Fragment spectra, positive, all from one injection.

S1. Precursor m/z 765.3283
475.1707 999
299.1389 990 C17H19N2O3+
300.1446 289
464.2177 286 C26H30N3O5+
640.2490 282 C32H38N3O11+ (loss of C7H11NO)
765.3355 270 precursor
180.1026 239 C10H14NO2+
476.1761 231
763.3214 222
303.1728 215
-> Ion C39H49N4O12+, likely [M+H]+ of C39H48N4O12; structure open. Class: Tetrapyrroles and derivatives. Confidence 0.73. Retention 4.7 min.

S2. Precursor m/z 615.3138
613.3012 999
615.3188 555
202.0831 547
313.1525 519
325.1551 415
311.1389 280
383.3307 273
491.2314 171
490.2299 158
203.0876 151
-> Ion C33H44N4NaO6+, likely [M+Na]+ of C33H44N4O6; structure open. This scan alone may not settle the call. Confidence 0.71. Retention 4.7 min.
Candidates for C33H44N4O6 [M+Na]+, with the chance of each: Urobilinogen, CCC1=C(C)C(Cc2[nH]c(Cc3[nH]c(CC4NC(=O)C(C)=C4CC)c(C)c3CCC(=O)O)c(CCC(=O)O)c2C)NC1=O: 0.29; other: 0.71

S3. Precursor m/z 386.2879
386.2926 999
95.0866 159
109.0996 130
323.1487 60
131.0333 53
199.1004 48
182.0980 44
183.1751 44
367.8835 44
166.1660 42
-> Ion formula probably C21H40NO5+. This scan alone may not settle the call. Retention 4.7 min.

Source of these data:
Species: Homo sapiens
Instrument: impact
Study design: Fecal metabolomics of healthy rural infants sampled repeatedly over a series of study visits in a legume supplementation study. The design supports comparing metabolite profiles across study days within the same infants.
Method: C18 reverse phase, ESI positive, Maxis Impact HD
Time: day 18
Clinical group: healthy
Material: feces
Extract: ethanol-water (9:1)
Project: Malawi Legume Study
